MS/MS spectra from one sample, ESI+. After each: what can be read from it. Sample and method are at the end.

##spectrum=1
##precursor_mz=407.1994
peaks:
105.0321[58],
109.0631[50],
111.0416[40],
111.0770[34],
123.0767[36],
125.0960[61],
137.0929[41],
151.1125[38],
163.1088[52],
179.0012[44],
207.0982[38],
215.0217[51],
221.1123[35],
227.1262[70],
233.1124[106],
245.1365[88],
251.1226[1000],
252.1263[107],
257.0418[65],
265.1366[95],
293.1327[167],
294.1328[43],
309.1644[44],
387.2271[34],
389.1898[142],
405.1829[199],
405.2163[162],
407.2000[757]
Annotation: Best ion formula, uncertain: C20H32NaO7+. Confidence 0.56. RT 4.2 min.
Peaks: m/z 125.0960 C8H13O+ | m/z 137.0929 C7H14NaO+ | m/z 163.1088 C9H16NaO+ | m/z 233.1124 C12H18NaO3+ | m/z 251.1226 C12H20NaO4+ | m/z 293.1327 C14H22NaO5+ | m/z 309.1644 C15H26NaO5+ (loss of C5H6O2) | m/z 389.1898 C20H30NaO6+ (loss of H2O) | m/z 407.2000 C20H32NaO7+ (precursor)

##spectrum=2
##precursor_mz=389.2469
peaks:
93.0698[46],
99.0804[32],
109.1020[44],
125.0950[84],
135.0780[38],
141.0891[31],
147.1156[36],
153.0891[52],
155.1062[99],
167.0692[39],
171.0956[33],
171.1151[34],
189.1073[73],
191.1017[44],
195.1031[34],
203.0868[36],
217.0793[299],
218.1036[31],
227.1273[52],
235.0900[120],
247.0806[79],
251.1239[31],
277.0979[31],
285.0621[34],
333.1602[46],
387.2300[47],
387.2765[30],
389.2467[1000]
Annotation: Low-mass fragments fit 109.1020 C8H13+. RT 4.2 min.

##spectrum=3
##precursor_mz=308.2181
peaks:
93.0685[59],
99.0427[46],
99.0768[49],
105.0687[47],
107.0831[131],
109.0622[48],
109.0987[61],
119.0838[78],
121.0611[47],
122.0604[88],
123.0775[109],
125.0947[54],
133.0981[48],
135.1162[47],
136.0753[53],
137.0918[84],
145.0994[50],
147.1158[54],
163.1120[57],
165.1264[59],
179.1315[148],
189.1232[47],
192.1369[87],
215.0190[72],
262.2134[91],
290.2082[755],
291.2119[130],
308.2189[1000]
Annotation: Neutral losses: H2O to 290.2082, CH2O2 to 262.2134. RT 4.3 min.

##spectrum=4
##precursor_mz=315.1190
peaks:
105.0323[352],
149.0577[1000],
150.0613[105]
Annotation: Formula candidates: C13H19N2O7+ (score 0.27, explains 97%). RT 4.4 min.

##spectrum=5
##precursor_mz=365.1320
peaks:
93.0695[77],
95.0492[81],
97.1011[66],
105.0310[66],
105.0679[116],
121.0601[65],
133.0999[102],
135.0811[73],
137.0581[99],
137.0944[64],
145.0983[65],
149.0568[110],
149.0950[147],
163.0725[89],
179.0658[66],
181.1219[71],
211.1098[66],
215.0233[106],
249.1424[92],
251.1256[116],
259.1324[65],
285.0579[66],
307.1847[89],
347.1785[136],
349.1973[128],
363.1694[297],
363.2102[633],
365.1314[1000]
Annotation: Best ion formula, uncertain: C20H22NaO5+. A better scan would help confirm this. RT 4.4 min.

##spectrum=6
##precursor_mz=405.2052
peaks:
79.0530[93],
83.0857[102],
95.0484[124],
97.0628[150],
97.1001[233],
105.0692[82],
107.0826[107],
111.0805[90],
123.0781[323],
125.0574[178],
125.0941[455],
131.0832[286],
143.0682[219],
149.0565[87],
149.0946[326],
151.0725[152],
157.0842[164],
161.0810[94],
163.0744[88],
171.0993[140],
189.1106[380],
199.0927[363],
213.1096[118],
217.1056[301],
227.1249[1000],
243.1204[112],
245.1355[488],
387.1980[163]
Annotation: Formula candidates: C18H33N2O6S+ (score 0.18, explains 94%). Low-mass fragments fit 97.1001 C7H13+, 83.0857 C6H11+. RT 4.4 min.

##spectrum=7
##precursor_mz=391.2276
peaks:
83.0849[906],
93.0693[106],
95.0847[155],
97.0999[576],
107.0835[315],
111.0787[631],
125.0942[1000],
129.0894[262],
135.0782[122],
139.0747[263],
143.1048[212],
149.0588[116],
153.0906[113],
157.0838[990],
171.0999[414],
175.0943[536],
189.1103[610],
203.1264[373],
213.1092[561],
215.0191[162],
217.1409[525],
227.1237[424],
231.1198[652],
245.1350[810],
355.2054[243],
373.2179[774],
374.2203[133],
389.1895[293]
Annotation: Best ion formula, uncertain: C19H35O8+. RT 4.4 min.
Peaks: m/z 83.0849 C6H11+ | m/z 93.0693 C7H9+ | m/z 95.0847 C7H11+ | m/z 97.0999 C7H13+ | m/z 107.0835 C8H11+ | m/z 111.0787 C7H11O+ | m/z 125.0942 C8H13O+ | m/z 129.0894 C7H13O2+ | m/z 135.0782 C9H11O+ | m/z 139.0747 C8H11O2+ | m/z 143.1048 C8H15O2+ | m/z 149.0588 C9H9O2+ | m/z 153.0906 C9H13O2+ | m/z 157.0838 C8H13O3+ | m/z 171.0999 C9H15O3+ | m/z 175.0943 C8H15O4+ | m/z 189.1103 C9H17O4+ | m/z 203.1264 C10H19O4+ | m/z 213.1092 C11H17O4+ | m/z 217.1409 C11H21O4+ | m/z 231.1198 C11H19O5+ | m/z 245.1350 C12H21O5+ | m/z 373.2179 C19H33O7+ (loss of H2O)

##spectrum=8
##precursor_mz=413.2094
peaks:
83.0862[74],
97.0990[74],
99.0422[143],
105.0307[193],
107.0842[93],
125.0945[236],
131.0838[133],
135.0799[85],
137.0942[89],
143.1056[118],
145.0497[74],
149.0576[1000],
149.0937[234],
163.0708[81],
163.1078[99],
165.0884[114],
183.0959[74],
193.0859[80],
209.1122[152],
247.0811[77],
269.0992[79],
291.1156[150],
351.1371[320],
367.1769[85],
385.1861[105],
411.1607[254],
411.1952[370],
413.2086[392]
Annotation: Likely latrunculin B, CC1=CC(=O)OC2CC(CCC(C)C=CCC1)OC(O)(C1CSC(=O)N1)C2 (C20H29NO5S, [M+NH4]+). A better scan would help confirm this. Confidence 0.73. RT 4.5 min.
Peaks: m/z 83.0862 C6H11+ | m/z 97.0990 C7H13+ | m/z 99.0422 C5H7O2+ | m/z 105.0307 C2H5N2O3+ | m/z 107.0842 C8H11+ | m/z 125.0945 C8H13O+ | m/z 131.0838 C10H11+ | m/z 135.0799 C9H11O+ | m/z 137.0942 C9H13O+ | m/z 143.1056 C8H15O2+ | m/z 145.0497 C6H9O4+ | m/z 149.0576 C9H9O2+ | m/z 163.0708 C5H11N2O4+ | m/z 163.1078 C6H15N2O3+ | m/z 193.0859 C11H13O3+ | m/z 269.0992 C17H17OS+ | m/z 351.1371 C17H23N2O4S+ (loss of C3H10O) | m/z 413.2086 C20H33N2O5S+ (precursor)
Ranked candidates for C20H29NO5S [M+NH4]+: latrunculin B, CC1=CC(=O)OC2CC(CCC(C)C=CCC1)OC(O)(C1CSC(=O)N1)C2: 73% | something else: 27%

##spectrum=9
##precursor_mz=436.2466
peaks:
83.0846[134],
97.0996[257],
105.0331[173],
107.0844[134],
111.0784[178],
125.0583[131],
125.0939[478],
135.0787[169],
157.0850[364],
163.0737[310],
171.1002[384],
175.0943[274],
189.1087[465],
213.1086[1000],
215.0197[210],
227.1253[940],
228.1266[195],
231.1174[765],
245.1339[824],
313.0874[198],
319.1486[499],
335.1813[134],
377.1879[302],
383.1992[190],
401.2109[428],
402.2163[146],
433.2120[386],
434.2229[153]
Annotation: Best ion formula, uncertain: C24H38NO4S+. A better scan would help confirm this. Confidence 0.72. RT 4.6 min.
Peaks: m/z 83.0846 C6H11+ | m/z 97.0996 C7H13+ | m/z 105.0331 C7H5O+ | m/z 107.0844 C8H11+ | m/z 111.0784 C7H11O+ | m/z 125.0583 C7H9O2+ | m/z 125.0939 C8H13O+ | m/z 135.0787 C9H11O+ | m/z 157.0850 C8H13O3+ | m/z 163.0737 C10H11O2+ | m/z 171.1002 C9H15O3+ | m/z 175.0943 C8H15O4+ | m/z 227.1253 C12H19O4+ | m/z 245.1339 C16H21S+ | m/z 319.1486 C22H23S+ | m/z 335.1813 C23H27S+ | m/z 383.1992 C24H31O2S+ (loss of 2 H2O + NH3) | m/z 401.2109 C24H33O3S+ (loss of H2O + NH3)

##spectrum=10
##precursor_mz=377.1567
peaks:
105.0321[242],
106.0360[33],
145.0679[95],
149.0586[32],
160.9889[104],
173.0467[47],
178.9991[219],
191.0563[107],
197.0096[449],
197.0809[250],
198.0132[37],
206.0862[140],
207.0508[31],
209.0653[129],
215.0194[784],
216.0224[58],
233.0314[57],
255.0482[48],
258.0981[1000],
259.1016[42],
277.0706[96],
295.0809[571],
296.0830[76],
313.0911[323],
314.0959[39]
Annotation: Formula candidates: C16H29N2O4S2+ (score 0.10, explains 100%). RT 4.6 min.

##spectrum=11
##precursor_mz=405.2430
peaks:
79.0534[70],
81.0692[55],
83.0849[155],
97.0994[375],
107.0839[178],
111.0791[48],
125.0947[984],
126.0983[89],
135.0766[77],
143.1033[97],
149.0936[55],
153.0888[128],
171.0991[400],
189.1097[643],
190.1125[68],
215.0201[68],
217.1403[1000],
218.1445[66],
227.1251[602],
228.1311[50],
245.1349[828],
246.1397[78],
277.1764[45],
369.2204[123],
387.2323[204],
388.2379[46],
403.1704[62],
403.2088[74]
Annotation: Formula candidates: C19H37N2O5S+ (score 0.46, explains 91%). Neutral losses: H2O to 387.2323, 2 H2O to 369.2204. Low-mass fragments fit 97.0994 C7H13+, 83.0849 C6H11+. RT 4.7 min.

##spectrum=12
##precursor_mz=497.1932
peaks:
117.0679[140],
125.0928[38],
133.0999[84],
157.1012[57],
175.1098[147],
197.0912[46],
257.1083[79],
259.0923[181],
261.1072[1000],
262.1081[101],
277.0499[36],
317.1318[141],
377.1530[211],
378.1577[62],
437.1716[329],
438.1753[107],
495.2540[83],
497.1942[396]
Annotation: Neutral losses: C2H4O2 to 437.1716, C6H12O6 to 317.1318. RT 4.8 min.

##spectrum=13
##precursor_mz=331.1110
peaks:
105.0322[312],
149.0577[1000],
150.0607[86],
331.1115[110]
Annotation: Likely formula C16H20O6 ([M+Na]+, ion C16H20NaO6+). Confidence 0.83. RT 4.8 min.
Ranked candidates for C16H20O6 [M+Na]+: 2-[2-(2-prop-2-enoyloxyethoxy)ethoxy]ethyl benzoate, C=CC(=O)OCCOCCOCCOC(=O)c1ccccc1: 9% | CCOC(=O)CC1(C2(c3ccccc3)OCCO2)OCCO1: 8% | something else: 83%

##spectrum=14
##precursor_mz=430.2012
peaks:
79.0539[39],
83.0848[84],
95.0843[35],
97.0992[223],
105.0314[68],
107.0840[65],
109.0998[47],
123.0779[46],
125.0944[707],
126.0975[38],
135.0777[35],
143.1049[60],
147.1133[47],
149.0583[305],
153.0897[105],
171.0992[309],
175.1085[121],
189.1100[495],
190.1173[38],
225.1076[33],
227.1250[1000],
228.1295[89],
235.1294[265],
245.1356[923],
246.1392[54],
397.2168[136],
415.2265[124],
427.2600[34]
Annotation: Low-mass fragments fit 97.0992 C7H13+, 83.0848 C6H11+. RT 4.8 min.

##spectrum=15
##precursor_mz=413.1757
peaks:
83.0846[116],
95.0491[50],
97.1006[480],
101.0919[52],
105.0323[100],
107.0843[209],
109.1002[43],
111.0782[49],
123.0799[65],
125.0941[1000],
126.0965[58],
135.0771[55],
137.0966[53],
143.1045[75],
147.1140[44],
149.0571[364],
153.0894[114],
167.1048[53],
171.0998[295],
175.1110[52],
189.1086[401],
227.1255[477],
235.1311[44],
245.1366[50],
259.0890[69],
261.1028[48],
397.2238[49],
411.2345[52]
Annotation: Low-mass fragments fit 97.1006 C7H13+, 83.0846 C6H11+. RT 4.8 min.

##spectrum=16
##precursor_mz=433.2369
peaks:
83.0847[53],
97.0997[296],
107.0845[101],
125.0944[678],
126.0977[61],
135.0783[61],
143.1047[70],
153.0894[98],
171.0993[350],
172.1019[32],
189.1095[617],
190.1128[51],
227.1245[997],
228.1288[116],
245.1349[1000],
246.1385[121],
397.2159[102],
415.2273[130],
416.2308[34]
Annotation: Best ion formula, uncertain: C23H33N2O6+. The call may need more than this one scan. Confidence 0.57. RT 4.8 min.
Peaks: m/z 83.0847 C6H11+ | m/z 97.0997 C7H13+ | m/z 107.0845 C8H11+ | m/z 125.0944 C8H13O+ | m/z 135.0783 C9H11O+ | m/z 143.1047 C8H15O2+ | m/z 153.0894 C9H13O2+ | m/z 171.0993 C9H15O3+ | m/z 189.1095 C9H17O4+ | m/z 245.1349 C12H21O5+
Ranked candidates for C23H32N2O6 [M+H]+: CCC1CN2CCC3(O)c4c(cccc4OC)NC3(O)C2CC1C(=COC)C(=O)OC: 10% | something else: 90%

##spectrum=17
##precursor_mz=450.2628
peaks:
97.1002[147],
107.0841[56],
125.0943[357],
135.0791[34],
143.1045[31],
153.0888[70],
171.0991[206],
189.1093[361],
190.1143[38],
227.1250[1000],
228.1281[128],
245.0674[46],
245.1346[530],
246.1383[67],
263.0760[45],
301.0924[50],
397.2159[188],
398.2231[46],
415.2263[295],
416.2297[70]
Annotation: Formula candidates: C21H41NO7P+ (score 0.36, explains 92%). Neutral losses: H2O + NH3 to 415.2263. Low-mass fragments fit 97.1002 C7H13+. RT 4.9 min.

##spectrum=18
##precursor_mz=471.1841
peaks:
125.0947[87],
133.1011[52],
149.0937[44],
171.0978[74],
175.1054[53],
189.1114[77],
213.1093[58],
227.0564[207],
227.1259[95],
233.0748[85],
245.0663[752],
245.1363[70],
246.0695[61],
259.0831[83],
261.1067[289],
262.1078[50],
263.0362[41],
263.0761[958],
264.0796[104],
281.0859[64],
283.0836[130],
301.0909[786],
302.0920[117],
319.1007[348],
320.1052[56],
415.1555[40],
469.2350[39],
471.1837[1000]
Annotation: No annotation. RT 4.9 min.

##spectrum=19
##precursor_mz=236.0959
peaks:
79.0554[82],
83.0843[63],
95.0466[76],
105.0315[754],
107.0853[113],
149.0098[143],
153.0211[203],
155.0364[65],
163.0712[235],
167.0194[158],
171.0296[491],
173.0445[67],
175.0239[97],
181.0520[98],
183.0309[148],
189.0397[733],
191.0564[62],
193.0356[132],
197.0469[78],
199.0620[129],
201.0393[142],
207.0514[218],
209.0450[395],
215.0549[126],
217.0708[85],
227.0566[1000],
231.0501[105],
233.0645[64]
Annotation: Likely calcium adduct ion: CaC11H18NO2+. Confidence 0.69. RT 4.9 min.

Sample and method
Sample origin: Homo sapiens
Instrument: maXis
Preparation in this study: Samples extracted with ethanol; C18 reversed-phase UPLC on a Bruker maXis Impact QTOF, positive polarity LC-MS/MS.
Method: C18 RP-UPLC maXis Impact positive mode
Clinical group: healthy late preterm infant
Material: oral cavity swab
